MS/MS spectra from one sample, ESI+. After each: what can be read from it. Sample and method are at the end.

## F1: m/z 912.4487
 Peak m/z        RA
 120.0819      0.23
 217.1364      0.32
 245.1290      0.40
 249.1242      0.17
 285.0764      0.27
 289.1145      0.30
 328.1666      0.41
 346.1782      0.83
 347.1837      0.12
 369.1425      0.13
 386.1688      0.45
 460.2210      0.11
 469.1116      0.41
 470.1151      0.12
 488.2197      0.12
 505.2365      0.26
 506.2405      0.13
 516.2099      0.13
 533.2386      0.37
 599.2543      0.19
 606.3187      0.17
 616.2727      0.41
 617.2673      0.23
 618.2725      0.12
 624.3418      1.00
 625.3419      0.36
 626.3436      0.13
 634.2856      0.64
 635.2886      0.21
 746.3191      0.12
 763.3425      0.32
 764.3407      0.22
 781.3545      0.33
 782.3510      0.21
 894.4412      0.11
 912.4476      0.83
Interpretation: Precursor loses H2O to 894.4412. RT = 4.7 min

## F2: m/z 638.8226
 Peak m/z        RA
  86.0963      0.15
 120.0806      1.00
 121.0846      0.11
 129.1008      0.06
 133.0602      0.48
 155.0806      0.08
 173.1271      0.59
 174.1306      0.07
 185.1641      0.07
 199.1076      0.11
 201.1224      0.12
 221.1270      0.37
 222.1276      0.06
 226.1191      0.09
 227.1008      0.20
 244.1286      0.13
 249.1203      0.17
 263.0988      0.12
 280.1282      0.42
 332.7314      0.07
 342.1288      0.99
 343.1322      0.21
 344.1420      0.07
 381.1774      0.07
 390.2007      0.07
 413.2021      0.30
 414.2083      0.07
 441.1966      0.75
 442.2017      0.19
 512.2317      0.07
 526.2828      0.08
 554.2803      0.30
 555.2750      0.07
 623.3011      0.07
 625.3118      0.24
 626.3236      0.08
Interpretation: Small ions: 86.0963 C5H12N+. RT = 4.5 min

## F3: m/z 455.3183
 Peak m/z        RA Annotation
  70.0651      0.08  C4H8N+
  84.0820      0.04
  86.0963      0.21 C5H12N+
 114.0897      0.02
 116.0704      0.02
 120.0790      0.13
 121.0829      0.02
 126.0905      0.02
 129.0991      0.04
 132.0956      0.02
 135.0427      0.02
 136.0738      0.02
 159.0913      0.02
 181.0905      0.02
 183.1448      0.04
 184.0719      0.07 C7H10N3O3+
 185.1308      0.02
 187.1425      0.03
 197.1295      0.02
 199.1046      0.03
 199.1787      0.11 C11H23N2O+
 201.1236      0.02
 213.0878      0.02
 227.1743      0.02
 228.0810      0.02
 229.1520      1.00 C11H21N2O3+
 230.1549      0.13
 231.1560      0.02
 234.9867      0.04
 276.9989      0.05
 290.1686      0.02
 342.2420      0.02
 371.2266      0.02
 394.2065      0.02
 426.2243      0.02
Interpretation: C23H43N4O5+; most likely C23H42N4O5 as [M+H]+. No structure assigned. Likely class: Polypeptides. A better scan would help confirm this. Confidence 0.92. RT = 4.2 min

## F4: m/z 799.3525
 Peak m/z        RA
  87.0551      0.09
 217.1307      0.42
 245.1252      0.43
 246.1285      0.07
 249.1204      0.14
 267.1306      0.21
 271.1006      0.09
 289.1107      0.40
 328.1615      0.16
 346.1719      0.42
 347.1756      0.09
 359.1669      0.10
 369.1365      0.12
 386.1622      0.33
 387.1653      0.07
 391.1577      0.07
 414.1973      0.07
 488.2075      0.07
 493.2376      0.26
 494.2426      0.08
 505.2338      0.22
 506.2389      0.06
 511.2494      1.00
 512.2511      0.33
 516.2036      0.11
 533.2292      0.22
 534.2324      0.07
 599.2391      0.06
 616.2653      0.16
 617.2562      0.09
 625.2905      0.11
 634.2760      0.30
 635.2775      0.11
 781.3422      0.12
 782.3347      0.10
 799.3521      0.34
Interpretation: Precursor loses H2O to 781.3422. Small ions: 87.0551 C3H7N2O+. RT = 4.2 min

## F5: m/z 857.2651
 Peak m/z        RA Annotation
  85.0280      0.08 C4H5O2+
  97.0279      0.04
 127.0374      0.10 C6H7O3+
 135.0428      0.23 C8H7O2+
 136.0464      0.02
 145.0481      0.32 C6H9O4+
 149.0220      0.25 C8H5O3+
 157.0643      0.03
 163.0589      0.13 C6H11O5+
 187.0741      0.11 C12H11O2+
 189.0529      0.03
 201.0533      0.11 C12H9O3+
 203.0687      0.06 C12H11O3+
 219.0635      0.08 C12H11O4+
 231.0630      0.13 C13H11O4+
 249.0731      0.04 C13H13O5+
 282.0489      0.03
 293.0789      0.03
 305.0789      0.04
 307.0930      0.04 C19H15O4+
 317.0796      0.05 C20H13O4+
 323.0892      0.30 C19H15O5+
 324.0919      0.06
 325.1033      0.03
 335.0895      0.32 C20H15O5+
 336.0924      0.08
 337.1042      0.08
 341.1006      0.15 C19H17O6+
 342.1033      0.03
 353.1000      0.96 C20H17O6+
 354.1024      0.22
 355.1121      0.08 C27H15O+
 371.1103      1.00
 372.1135      0.24
 373.1144      0.04
 533.1627      0.04
Interpretation: Tentatively O=C(c1ccc2c(c1)OCO2)C1COC(c2ccc3c(c2)OCO3)C1COC1OC(CO)C(OC2OC(CO)C(OC3OC(CO)C(O)C(O)C3O)C(O)C2O)C(O)C1O or a related isomer (C38H48O22, [M+H]+). Confidence 0.52. RT = 4.1 min

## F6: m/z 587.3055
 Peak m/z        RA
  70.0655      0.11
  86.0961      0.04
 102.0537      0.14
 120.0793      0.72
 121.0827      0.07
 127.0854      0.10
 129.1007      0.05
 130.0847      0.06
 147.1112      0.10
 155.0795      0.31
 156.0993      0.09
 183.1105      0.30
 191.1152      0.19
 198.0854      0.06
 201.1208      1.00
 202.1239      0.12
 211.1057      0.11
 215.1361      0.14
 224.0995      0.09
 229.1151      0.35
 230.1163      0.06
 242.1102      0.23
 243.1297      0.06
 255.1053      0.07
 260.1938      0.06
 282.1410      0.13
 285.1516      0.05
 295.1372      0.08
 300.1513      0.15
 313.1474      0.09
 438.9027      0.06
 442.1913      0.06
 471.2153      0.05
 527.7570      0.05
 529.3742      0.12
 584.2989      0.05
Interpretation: Small ions: 102.0537 C4H8NO2+, 70.0655 C4H8N+. RT = 4.2 min

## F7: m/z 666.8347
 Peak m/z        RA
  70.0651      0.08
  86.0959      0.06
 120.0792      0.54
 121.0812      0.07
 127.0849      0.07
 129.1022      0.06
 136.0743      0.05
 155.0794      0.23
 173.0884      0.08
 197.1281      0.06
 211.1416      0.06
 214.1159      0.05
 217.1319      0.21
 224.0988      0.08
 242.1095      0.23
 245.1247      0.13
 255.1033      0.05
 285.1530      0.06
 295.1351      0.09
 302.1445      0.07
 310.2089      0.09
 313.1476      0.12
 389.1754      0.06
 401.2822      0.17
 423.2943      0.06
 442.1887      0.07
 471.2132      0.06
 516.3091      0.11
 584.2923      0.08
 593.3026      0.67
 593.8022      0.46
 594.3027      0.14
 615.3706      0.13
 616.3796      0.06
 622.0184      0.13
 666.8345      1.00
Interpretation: Small ions: 86.0959 C5H12N+, 70.0651 C4H8N+. RT = 4.2 min

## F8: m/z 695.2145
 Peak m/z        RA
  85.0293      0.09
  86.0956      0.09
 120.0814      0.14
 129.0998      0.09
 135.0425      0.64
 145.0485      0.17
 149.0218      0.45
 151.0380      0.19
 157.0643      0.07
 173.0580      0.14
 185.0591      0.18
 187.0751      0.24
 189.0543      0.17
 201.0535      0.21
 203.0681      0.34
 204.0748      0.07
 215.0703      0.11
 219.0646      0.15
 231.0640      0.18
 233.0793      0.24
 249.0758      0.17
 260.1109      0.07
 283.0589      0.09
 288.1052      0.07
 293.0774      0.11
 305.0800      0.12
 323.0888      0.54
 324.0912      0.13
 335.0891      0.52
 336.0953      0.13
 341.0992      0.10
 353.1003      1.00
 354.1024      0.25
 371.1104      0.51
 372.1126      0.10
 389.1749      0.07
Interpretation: Precursor loses C12H20O10 to 371.1104. Formula candidates: C32H39O17+ (97% of fragment height). Top candidate: [M+H]+ of C32H38O17. If C32H39O17+: assigned ions: 389.1749 C25H25O4+, 371.1104 C20H19O7+, 353.1003 C20H17O6+, 335.0891 C20H15O5+, 323.0888 C19H15O5+, 305.0800 C19H13O4+, 293.0774 C18H13O4+, 283.0589 C16H11O5+, 249.0758 C13H13O5+, 233.0793 C13H13O4+, 231.0640 C13H11O4+, 219.0646 C12H11O4+, 215.0703 C13H11O3+, 203.0681 C12H11O3+, 201.0535 C12H9O3+, 189.0543 C11H9O3+, 187.0751 C12H11O2+, 185.0591 C12H9O2+, 173.0580 C11H9O2+, 157.0643 C11H9O+, 151.0380 C8H7O3+, 149.0218 C8H5O3+, 145.0485 C6H9O4+, 135.0425 C8H7O2+, 85.0293 C4H5O2+. RT = 4.4 min

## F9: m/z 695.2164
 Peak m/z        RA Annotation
  85.0287      0.10 C4H5O2+
  97.0286      0.04
 127.0387      0.11 C6H7O3+
 135.0434      1.00 C8H7O2+
 136.0466      0.09
 137.0224      0.07 C7H5O3+
 145.0490      0.26 C6H9O4+
 151.0385      0.44 C8H7O3+
 152.0417      0.05
 161.0589      0.06 C10H9O2+
 163.0595      0.08 C6H11O5+
 173.0591      0.46 C11H9O2+
 174.0623      0.06
 175.0383      0.03
 185.0591      0.62 C12H9O2+
 186.0647      0.13
 187.0741      0.13 C12H11O2+
 189.0542      0.06 C11H9O3+
 201.0541      0.04
 203.0695      0.96 C12H11O3+
 204.0730      0.13
 215.0698      0.21 C13H11O3+
 216.0735      0.04
 219.0651      0.05 C12H11O4+
 233.0798      0.64 C13H13O4+
 234.0832      0.09
 249.0746      0.11 C13H13O5+
 277.0849      0.06 C18H13O3+
 293.0798      0.14 C18H13O4+
 305.0798      0.18 C19H13O4+
 323.0904      0.41 C19H15O5+
 324.0931      0.09
 335.0903      0.54 C20H15O5+
 336.0940      0.12
 353.1010      0.65 C20H17O6+
 354.1045      0.15
Interpretation: Tentatively OCC1OC(OC2C(O)C(CO)OC(Oc3cc4c(cc3C3OCC5C(c6ccc7c(c6)OCO7)OCC35)OCO4)C2O)C(O)C(O)C1O or a related isomer (C32H38O17, [M+H]+). Likely class: Lignan glycosides. Confidence 0.52. RT = 4.5 min.
Ranked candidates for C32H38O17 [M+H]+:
- 20% Neocuscutoside C, OCC1OC(OCC2OC(Oc3cc4c(cc3C3OCC5C(c6ccc7c(c6)OCO7)OCC35)OCO4)C(O)C(O)C2O)C(O)C(O)C1O
- 16% Sesaminol glucosyl-(1->2)-glucoside, OCC1OC(OC2C(Oc3cc4c(cc3C3OCC5C(c6ccc7c(c6)OCO7)OCC35)OCO4)OC(CO)C(O)C2O)C(O)C(O)C1O
- 7% OCC1OC(OC2C(CO)OC(Oc3cc4c(cc3C3OCC5C(c6ccc7c(c6)OCO7)OCC35)OCO4)C(O)C2O)C(O)C(O)C1O
- 4% OCC1OC(OC2C(O)C(CO)OC(Oc3cc4c(cc3C3OCC5C(c6ccc7c(c6)OCO7)OCC35)OCO4)C2O)C(O)C(O)C1O
- 53% not listed

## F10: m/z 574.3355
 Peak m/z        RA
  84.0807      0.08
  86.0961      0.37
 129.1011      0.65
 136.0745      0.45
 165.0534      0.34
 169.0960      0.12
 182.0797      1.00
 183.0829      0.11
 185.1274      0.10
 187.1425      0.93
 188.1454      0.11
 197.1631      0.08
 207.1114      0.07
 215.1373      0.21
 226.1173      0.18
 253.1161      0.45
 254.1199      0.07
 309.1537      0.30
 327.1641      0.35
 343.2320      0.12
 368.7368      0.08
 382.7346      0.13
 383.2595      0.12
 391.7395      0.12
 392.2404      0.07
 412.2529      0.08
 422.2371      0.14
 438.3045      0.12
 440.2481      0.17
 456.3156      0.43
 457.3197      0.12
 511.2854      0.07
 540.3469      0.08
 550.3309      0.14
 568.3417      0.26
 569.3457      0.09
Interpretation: Small ions: 86.0961 C5H12N+, 84.0807 C5H10N+. Often a marker: 86.0961 (leucine or isoleucine immonium); isomers are possible. RT = 4.0 min

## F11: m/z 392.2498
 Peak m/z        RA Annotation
  86.0961      0.24 C5H12N+
  87.0973      0.02
 120.0793      1.00
 121.0806      0.08
 129.1008      0.02
 166.0853      0.04
 199.1800      0.03
 219.0979      0.03
 233.1623      0.24 C14H21N2O+ (loss of C7H13NO3)
 234.1668      0.03
 245.1817      0.06
 261.1542      0.03
 279.1657      0.04
Interpretation: Tentatively Phe-Leu-Ile, CCC(C)C(NC(=O)C(CC(C)C)NC(=O)C(N)Cc1ccccc1)C(=O)O or a related isomer (C21H33N3O4, [M+H]+). Likely class: Polypeptides. A better scan would help confirm this. Confidence 0.52. RT = 4.3 min

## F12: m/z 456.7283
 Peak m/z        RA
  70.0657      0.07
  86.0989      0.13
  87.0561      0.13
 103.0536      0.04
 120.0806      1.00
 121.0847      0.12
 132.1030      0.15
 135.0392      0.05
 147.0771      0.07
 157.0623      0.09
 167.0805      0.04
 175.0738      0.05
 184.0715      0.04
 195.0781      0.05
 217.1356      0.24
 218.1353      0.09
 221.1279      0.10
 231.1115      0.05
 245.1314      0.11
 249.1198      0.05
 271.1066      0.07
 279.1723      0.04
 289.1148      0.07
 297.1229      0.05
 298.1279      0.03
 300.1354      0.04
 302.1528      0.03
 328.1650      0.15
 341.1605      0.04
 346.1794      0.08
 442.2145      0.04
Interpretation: Small ions: 87.0561 C3H7N2O+, 70.0657 C4H8N+. RT = 4.7 min

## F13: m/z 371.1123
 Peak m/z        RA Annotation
 129.0678      0.09  C10H9+
 131.0486      0.11  C9H7O+
 133.0275      0.05 C8H5O2+
 135.0435      0.95 C8H7O2+
 136.0475      0.09
 137.0227      0.10 C7H5O3+
 143.0479      0.05 C10H7O+
 145.0645      0.07 C10H9O+
 151.0390      1.00 C8H7O3+
 152.0391      0.06
 157.0644      0.13 C11H9O+
 159.0448      0.10 C10H7O2+
 161.0586      0.09 C10H9O2+
 167.0333      0.06 C8H7O4+
 173.0600      0.36 C11H9O2+ (loss of C9H10O5)
 174.0614      0.05
 185.0598      0.87 C12H9O2+ (loss of C8H10O5)
 186.0659      0.22
 187.0745      0.13 C12H11O2+ (loss of C8H8O5)
 189.0538      0.06 C11H9O3+ (loss of C9H10O4)
 201.0536      0.06 C12H9O3+ (loss of C8H10O4)
 203.0699      0.07 C12H11O3+ (loss of C8H8O4)
 215.0666      0.06
 219.0794      0.07 C16H11O+ (loss of C4H8O6)
 235.0750      0.16 C16H11O2+ (loss of C4H8O5)
 247.0736      0.16 C17H11O2+ (loss of C3H8O5)
 263.0710      0.12 C17H11O3+ (loss of C3H8O4)
 265.0860      0.12 C17H13O3+ (loss of C3H6O4)
 275.0686      0.11 C18H11O3+ (loss of C2H8O4)
 277.0843      0.23 C18H13O3+ (loss of C2H6O4)
 278.0568      0.11
 282.0499      0.05
 293.0798      0.26 C18H13O4+ (loss of C2H6O3)
 305.0804      0.22 C19H13O4+ (loss of CH6O3)
 323.0912      0.09 C19H15O5+ (loss of CH4O2)
 335.0911      0.14 C20H15O5+ (loss of 2 H2O)
Interpretation: Tentatively Oc1c(C2OCC3C(c4ccc5c(c4)OCO5)OCC23)ccc2c1OCO2 or a related isomer (C20H18O7, [M+H]+). Confidence 0.51. RT = 4.6 min.
Ranked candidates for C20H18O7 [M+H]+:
- 30% sesamolin, c1cc2c(cc1OC1OCC3C(c4ccc5c(c4)OCO5)OCC13)OCO2
- 30% Episesaminol, Oc1cc2c(cc1C1OCC3C(c4ccc5c(c4)OCO5)OCC13)OCO2
- 5% Oc1cc(C2OCC3C(c4ccc5c(c4)OCO5)OCC23)cc2c1OCO2
- 5% Oc1c(C2OCC3C(c4ccc5c(c4)OCO5)OCC23)ccc2c1OCO2
- 5% c1cc2c(cc1C1OCC3C(COC3c3ccc4c(c3)OCO4)O1)OCO2
- 25% not listed

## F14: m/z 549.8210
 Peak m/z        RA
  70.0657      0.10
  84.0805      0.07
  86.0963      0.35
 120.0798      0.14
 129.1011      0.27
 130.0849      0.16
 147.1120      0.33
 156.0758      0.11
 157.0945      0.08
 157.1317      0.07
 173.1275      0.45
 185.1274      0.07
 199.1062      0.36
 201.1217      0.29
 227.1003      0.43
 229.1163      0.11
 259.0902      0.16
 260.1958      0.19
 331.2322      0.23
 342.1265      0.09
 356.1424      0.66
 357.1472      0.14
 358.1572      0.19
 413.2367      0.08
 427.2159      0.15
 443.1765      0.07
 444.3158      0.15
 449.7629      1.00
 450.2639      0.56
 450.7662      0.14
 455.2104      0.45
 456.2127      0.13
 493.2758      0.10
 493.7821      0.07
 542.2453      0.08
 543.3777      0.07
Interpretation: Small ions: 86.0963 C5H12N+, 84.0805 C5H10N+, 70.0657 C4H8N+. Often a marker: 86.0963 (leucine or isoleucine immonium); isomers are possible. RT = 4.0 min

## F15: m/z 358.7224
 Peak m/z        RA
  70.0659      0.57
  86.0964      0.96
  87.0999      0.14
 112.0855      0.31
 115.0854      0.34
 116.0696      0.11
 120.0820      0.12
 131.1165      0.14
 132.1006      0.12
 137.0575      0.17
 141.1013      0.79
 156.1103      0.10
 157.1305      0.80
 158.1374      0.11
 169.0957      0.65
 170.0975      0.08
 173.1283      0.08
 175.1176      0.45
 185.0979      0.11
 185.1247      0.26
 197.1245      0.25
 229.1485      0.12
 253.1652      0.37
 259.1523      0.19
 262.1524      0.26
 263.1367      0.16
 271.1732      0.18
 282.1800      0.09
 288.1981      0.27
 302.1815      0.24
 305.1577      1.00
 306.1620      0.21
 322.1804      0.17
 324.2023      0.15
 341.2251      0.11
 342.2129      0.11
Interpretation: Small ions: 116.0696 C5H10NO2+, 115.0854 C5H11N2O+, 86.0964 C5H12N+, 70.0659 C4H8N+. Often a marker: 86.0964 (leucine or isoleucine immonium), 70.0659 (proline immonium); isomers are possible. RT = 4.1 min

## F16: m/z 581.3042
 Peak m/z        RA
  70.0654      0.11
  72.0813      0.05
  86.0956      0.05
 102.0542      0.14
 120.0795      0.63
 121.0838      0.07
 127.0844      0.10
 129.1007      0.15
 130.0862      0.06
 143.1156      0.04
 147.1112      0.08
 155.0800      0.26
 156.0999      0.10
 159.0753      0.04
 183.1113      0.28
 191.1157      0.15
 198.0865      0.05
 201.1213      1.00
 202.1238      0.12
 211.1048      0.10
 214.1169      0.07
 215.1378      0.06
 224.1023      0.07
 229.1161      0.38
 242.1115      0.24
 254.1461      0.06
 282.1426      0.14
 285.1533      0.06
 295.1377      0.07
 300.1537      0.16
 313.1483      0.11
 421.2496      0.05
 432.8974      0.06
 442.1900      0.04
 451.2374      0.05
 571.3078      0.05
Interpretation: Small ions: 147.1112 C6H15N2O2+, 102.0542 C4H8NO2+, 86.0956 C5H12N+, 72.0813 C4H10N+, 70.0654 C4H8N+. RT = 4.1 min

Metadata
Source given for the study: food metagenome
Acquired on: maXis
Preparation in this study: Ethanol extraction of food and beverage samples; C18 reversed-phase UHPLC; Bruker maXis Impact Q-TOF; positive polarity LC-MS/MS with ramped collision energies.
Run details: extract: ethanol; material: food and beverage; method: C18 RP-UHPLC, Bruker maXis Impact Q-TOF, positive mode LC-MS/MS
Study: Global Foodomics dataset 3500
Keywords: food
